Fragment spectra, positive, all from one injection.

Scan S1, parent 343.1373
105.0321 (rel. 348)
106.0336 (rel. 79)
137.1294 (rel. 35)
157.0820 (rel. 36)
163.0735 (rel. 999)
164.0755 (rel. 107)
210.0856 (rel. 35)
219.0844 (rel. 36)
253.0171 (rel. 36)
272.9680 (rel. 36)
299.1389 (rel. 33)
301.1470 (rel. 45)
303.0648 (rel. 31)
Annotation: Best ion formula, uncertain: C16H23O8+. Another ion of the same compound would help confirm this. RT 0.8 min.
Fragment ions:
  163.0735 = C10H11O2+
  105.0321 = C7H5O+

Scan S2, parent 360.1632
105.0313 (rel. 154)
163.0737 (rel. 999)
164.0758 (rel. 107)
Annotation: Best ion formula, uncertain: C16H26NO8+. A better scan would help confirm this. RT 0.8 min.
Fragment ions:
  163.0737 = C10H11O2+
  105.0313 = C7H5O+

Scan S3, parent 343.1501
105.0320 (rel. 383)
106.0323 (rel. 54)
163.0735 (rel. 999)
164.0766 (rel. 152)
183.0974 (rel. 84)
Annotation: [M+H]+ of C20H22O5; a weak lead is Di(propylene glycol) dibenzoate, CC(COCC(C)OC(=O)c1ccccc1)OC(=O)c1ccccc1 or something close to it. A better scan would help confirm this. RT 1.4 min.
Fragment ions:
  163.0735 = C10H11O2+
  105.0320 = C7H5O+
Structure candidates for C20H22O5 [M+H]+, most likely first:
  Di(propylene glycol) dibenzoate, CC(COCC(C)OC(=O)c1ccccc1)OC(=O)c1ccccc1 (36%)
  2-(2-benzoyloxypropoxy)propyl benzoate, CC(COC(=O)c1ccccc1)OCC(C)OC(=O)c1ccccc1 (13%)
  3-(3-benzoyloxypropoxy)propyl benzoate, O=C(OCCCOCCCOC(=O)c1ccccc1)c1ccccc1 (4%)
  2-(1-benzoyloxypropan-2-yloxy)propyl benzoate, CC(COC(=O)c1ccccc1)OC(C)COC(=O)c1ccccc1 (4%)
  something else (43%)

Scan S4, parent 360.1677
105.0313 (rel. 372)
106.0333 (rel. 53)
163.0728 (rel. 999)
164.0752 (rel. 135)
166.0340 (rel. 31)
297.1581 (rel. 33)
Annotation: Best ion formula, uncertain: C16H26NO8+. A better scan would help confirm this. RT 1.6 min.
Fragment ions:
  163.0728 = C10H11O2+
  105.0313 = C7H5O+

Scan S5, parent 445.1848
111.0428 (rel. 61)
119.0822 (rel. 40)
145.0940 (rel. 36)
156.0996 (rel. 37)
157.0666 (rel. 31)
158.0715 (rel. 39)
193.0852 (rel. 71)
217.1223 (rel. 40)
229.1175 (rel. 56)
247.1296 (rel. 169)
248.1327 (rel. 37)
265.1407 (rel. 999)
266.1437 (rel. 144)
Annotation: Best ion formula, uncertain: C22H30NaO8+. A better scan would help confirm this. RT 2.5 min.
Fragment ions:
  229.1175 = C13H18NaO2+
  193.0852 = C11H13O3+

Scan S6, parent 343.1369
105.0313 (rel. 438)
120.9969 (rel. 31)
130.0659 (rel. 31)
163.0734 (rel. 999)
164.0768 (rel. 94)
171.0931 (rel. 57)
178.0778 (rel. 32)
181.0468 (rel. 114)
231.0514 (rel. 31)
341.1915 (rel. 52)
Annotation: Best ion formula, uncertain: C16H23O8+. RT 2.6 min.
Fragment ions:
  181.0468 = C9H9O4+
  163.0734 = C10H11O2+
  105.0313 = C7H5O+
Structure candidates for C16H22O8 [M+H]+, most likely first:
  O=C(OCCCOC1OC(CO)C(O)C(O)C1O)c1ccccc1 (in silico) (10%)
  something else (90%)

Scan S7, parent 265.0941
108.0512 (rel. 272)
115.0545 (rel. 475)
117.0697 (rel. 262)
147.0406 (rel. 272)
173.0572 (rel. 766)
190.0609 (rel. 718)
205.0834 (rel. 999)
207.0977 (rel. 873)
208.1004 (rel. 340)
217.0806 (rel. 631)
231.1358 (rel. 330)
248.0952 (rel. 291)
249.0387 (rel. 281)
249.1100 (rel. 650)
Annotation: Best ion formula, uncertain: C16H13N2O2+. A better scan would help confirm this. Much of the strong signal is not assigned to this ion. RT 2.6 min.

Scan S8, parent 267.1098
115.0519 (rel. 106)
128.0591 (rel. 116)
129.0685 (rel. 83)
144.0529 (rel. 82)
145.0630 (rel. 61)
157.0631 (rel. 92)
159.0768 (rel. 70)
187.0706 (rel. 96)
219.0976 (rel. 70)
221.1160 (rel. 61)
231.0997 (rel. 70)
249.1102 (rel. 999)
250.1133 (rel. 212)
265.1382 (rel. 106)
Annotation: Best ion formula, uncertain: C14H16N2NaO2+. Another ion of the same compound would help confirm this. Much of the strong signal is not assigned to this ion. RT 2.7 min.

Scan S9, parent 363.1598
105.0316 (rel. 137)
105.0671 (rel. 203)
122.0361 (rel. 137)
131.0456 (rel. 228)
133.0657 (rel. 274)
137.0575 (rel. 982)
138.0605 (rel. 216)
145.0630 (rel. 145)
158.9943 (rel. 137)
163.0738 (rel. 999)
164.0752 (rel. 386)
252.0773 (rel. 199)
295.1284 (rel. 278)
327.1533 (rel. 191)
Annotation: Best ion formula, uncertain: C20H24FO5+. RT 2.9 min.
Fragment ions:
  295.1284 = C19H19O3+ (CH5FO2 lost)
  145.0630 = C10H9O+
  137.0575 = C8H9O2+
  105.0316 = C7H5O+

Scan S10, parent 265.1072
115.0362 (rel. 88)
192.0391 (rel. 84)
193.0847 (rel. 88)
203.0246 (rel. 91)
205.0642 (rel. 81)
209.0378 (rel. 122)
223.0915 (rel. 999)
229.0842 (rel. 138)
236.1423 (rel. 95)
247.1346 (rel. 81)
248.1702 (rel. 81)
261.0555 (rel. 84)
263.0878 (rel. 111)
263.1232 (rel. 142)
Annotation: Best ion formula, uncertain: C14H17O5+. A better scan would help confirm this. Much of the strong signal is not assigned to this ion. RT 3.4 min.

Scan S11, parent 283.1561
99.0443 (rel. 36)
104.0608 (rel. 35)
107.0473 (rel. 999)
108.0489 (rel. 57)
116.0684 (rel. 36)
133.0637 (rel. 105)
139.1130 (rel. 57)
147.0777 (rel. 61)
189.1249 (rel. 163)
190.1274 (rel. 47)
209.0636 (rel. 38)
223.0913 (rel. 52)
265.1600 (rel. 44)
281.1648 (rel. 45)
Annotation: Best ion formula, uncertain: C15H23O5+. RT 3.6 min.
Fragment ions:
  189.1249 = C13H17O+ (C2H6O4 lost)
  147.0777 = C10H11O+
  133.0637 = C9H9O+
  107.0473 = C7H7O+

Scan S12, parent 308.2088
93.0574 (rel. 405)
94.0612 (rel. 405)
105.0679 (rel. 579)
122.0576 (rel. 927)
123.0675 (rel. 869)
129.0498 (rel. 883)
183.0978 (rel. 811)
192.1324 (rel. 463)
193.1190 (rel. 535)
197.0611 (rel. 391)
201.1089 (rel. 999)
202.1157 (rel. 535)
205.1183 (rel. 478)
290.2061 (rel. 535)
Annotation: Best ion formula, uncertain: C14H30NO6+. A better scan would help confirm this. RT 3.6 min.

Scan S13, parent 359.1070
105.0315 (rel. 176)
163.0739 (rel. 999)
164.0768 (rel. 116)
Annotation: Best ion formula, uncertain: C13H24N2NaO4S2+. This spectrum alone may not be enough to confirm it. RT 3.7 min.

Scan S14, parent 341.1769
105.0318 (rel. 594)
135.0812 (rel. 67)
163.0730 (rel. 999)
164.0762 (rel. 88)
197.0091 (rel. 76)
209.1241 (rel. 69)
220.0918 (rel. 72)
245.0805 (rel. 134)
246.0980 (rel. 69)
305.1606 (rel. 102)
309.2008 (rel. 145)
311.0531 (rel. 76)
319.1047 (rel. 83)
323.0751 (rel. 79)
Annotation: Best ion formula, uncertain: C21H25O4+. A better scan would help confirm this. RT 4.1 min.
Fragment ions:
  245.0805 = C14H13O4+ (C7H12 lost)
  163.0730 = C10H11O2+
  135.0812 = C9H11O+
  105.0318 = C7H5O+

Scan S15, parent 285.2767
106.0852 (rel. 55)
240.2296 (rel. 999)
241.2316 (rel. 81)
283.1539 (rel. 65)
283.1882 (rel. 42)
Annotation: Best ion formula, uncertain: C18H37O2+. A better scan would help confirm this. RT 4.5 min.

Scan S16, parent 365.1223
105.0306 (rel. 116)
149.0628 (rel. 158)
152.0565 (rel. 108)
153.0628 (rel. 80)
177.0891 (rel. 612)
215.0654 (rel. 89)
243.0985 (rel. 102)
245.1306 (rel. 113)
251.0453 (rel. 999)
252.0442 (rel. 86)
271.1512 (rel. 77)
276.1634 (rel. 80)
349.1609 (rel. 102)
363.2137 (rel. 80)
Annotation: Best ion formula, uncertain: C16H22NaO8+. Another ion of the same compound would help confirm this. RT 4.8 min.

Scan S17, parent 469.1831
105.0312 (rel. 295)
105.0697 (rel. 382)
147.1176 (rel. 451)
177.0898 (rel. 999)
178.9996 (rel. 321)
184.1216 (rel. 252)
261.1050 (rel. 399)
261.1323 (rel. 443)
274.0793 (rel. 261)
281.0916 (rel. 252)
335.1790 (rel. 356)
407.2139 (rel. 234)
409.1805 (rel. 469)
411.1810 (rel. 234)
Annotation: Likely Evatanepag, CC(C)(C)c1ccc(CN(Cc2cccc(OCC(=O)O)c2)S(=O)(=O)c2cccnc2)cc1 (C25H28N2O5S, [M+H]+). A better scan would help confirm this. RT 4.9 min.
Fragment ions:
  261.1323 = C16H21OS+
  261.1050 = C14H17N2OS+
  178.9996 = C5H7O5S+
  177.0898 = C11H13O2+
  105.0697 = C8H9+
  105.0312 = C7H5O+
Structure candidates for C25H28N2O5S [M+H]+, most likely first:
  Evatanepag, CC(C)(C)c1ccc(CN(Cc2cccc(OCC(=O)O)c2)S(=O)(=O)c2cccnc2)cc1 (79%)
  something else (21%)

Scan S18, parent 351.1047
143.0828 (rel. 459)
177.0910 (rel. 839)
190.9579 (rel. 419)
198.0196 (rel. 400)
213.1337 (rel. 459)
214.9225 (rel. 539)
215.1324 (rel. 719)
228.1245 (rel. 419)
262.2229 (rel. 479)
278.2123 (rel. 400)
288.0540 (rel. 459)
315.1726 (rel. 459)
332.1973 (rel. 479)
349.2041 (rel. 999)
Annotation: Best ion formula, uncertain: C16H16N4NaO4+. Another ion of the same compound would help confirm this. RT 5.7 min.

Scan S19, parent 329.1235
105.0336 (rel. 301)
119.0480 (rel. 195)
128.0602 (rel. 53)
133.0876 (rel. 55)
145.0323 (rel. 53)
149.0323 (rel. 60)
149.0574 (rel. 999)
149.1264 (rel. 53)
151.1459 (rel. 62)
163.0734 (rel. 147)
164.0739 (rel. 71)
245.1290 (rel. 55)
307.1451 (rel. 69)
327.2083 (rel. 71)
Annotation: Likely formula C16H16N4O4 ([M+H]+, ion C16H17N4O4+). RT 5.7 min.
Fragment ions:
  245.1290 = C14H17N2O2+ (C2N2O2 lost)
  163.0734 = C10H11O2+
  149.0323 = C7H5N2O2+
  119.0480 = C8H7O+
  105.0336 = C7H5O+

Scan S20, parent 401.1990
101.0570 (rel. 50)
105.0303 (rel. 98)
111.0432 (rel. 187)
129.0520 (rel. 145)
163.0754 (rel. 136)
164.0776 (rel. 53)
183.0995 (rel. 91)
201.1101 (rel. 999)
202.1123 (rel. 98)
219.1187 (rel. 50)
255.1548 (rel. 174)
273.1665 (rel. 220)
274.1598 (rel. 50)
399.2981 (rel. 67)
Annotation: Likely formula C23H28O6 ([M+H]+, ion C23H29O6+). Likely class: Benzene and substituted derivatives. A better scan would help confirm this. RT 6.1 min.
Fragment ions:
  255.1548 = C14H23O4+
  201.1101 = C10H17O4+
  183.0995 = C10H15O3+
  163.0754 = C10H11O2+
  129.0520 = C6H9O3+
  111.0432 = C6H7O2+
Structure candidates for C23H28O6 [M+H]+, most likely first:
  2-[2-(2-benzoyloxypropoxy)propoxy]propyl benzoate, CC(COC(=O)c1ccccc1)OCC(C)OCC(C)OC(=O)c1ccccc1 (44%)
  3-[3-(3-benzoyloxypropoxy)propoxy]propyl benzoate, O=C(OCCCOCCCOCCCOC(=O)c1ccccc1)c1ccccc1 (14%)
  something else (42%)

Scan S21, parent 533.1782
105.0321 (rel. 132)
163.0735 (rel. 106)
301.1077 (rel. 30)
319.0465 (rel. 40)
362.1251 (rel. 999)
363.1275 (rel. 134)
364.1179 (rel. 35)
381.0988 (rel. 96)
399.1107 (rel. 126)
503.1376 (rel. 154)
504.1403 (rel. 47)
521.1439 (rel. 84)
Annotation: Best ion formula, uncertain: C30H29O9+. Another ion of the same compound would help confirm this. RT 6.1 min.
Fragment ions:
  381.0988 = C21H17O7+
  163.0735 = C10H11O2+
  105.0321 = C7H5O+

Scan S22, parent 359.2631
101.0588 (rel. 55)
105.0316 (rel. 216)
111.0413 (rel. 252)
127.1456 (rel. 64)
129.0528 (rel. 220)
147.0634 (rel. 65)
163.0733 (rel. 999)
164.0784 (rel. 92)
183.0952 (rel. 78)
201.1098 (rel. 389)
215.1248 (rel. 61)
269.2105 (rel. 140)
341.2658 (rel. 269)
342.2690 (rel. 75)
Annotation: Probably not a sample metabolite as such: magnesium adduct ion, MgC17H36N4ONa+. RT 6.6 min.

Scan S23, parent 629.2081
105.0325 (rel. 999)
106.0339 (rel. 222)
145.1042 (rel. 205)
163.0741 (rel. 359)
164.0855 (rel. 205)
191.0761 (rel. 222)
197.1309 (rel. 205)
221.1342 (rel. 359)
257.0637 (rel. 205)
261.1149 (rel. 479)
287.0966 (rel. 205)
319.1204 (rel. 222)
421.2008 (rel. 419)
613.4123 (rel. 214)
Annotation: Best ion formula, uncertain: C26H38NaO16+. Another ion of the same compound would help confirm this. RT 7.0 min.
Fragment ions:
  319.1204 = C10H23O11+
  287.0966 = C9H19O10+
  163.0741 = C10H11O2+
  105.0325 = C7H5O+

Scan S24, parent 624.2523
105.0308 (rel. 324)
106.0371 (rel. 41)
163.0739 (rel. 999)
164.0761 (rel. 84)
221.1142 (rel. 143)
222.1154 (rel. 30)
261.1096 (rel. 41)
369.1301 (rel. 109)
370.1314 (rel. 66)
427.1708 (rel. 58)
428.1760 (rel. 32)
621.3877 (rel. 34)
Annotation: Best ion formula, uncertain: C26H42NO16+. A better scan would help confirm this. RT 7.0 min.
Fragment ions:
  427.1708 = C24H27O7+
  370.1314 = C13H24NO11+
  261.1096 = C15H17O4+
  221.1142 = C13H17O3+
  163.0739 = C10H11O2+

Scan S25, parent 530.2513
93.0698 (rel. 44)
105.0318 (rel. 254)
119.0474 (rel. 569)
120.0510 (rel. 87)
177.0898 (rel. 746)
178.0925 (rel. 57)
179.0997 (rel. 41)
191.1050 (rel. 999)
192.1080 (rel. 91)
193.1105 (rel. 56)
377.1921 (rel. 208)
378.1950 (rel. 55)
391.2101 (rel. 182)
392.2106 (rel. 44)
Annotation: Best ion formula, uncertain: C32H36NO6+. RT 7.0 min.
Fragment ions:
  391.2101 = C22H31O6+
  191.1050 = C12H15O2+
  177.0898 = C11H13O2+
  119.0474 = C8H7O+
  105.0318 = C7H5O+
  93.0698 = C7H9+

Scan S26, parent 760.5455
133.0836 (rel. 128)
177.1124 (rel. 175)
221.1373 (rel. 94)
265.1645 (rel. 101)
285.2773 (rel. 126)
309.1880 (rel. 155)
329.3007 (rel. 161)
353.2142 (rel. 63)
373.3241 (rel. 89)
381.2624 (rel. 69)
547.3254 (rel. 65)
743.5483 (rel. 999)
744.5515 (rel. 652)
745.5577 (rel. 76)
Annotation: Best ion formula, uncertain: C37H78NO14+. RT 7.2 min.

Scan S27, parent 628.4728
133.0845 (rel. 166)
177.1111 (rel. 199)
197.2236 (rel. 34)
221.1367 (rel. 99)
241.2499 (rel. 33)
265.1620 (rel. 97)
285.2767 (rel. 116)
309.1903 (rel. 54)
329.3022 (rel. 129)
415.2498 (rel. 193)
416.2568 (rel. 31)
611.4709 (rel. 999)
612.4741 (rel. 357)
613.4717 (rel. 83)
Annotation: [M+H]+ of C34H65N3O5S; a weak lead is Squalamine, CC(C)C(CCC(C)C1CCC2C3C(O)CC4CC(NCCCNCCCCN)CCC4(C)C3CCC12C)OS(=O)(=O)O or something close to it. RT 7.3 min.
Fragment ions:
  415.2498 = C22H39O5S+
  329.3022 = C20H41O3+
  285.2767 = C18H37O2+
  265.1620 = C16H25OS+
Structure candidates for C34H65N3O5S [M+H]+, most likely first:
  Squalamine, CC(C)C(CCC(C)C1CCC2C3C(O)CC4CC(NCCCNCCCCN)CCC4(C)C3CCC12C)OS(=O)(=O)O (37%)
  something else (63%)

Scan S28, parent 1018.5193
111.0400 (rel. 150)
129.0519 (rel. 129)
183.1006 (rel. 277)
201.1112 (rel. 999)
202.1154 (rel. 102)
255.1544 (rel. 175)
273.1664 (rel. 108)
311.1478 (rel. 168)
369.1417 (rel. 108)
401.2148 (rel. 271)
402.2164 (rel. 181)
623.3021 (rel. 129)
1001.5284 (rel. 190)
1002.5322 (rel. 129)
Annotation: Best ion formula, uncertain: C49H80NO21+. RT 7.3 min.
Fragment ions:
  401.2148 = C20H33O8+
  311.1478 = C16H23O6+
  273.1664 = C14H25O5+
  201.1112 = C10H17O4+
  183.1006 = C10H15O3+

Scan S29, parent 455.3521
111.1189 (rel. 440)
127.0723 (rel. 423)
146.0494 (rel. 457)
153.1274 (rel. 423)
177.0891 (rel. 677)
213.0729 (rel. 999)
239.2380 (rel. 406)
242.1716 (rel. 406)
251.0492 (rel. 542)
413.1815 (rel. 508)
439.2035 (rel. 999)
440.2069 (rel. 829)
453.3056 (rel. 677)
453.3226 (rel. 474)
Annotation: Best ion formula, uncertain: C30H47O3+. Another ion of the same compound would help confirm this. RT 7.9 min.

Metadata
Organism: Homo sapiens
Mass spectrometer: maXis
This injection: material: skin swab
Study: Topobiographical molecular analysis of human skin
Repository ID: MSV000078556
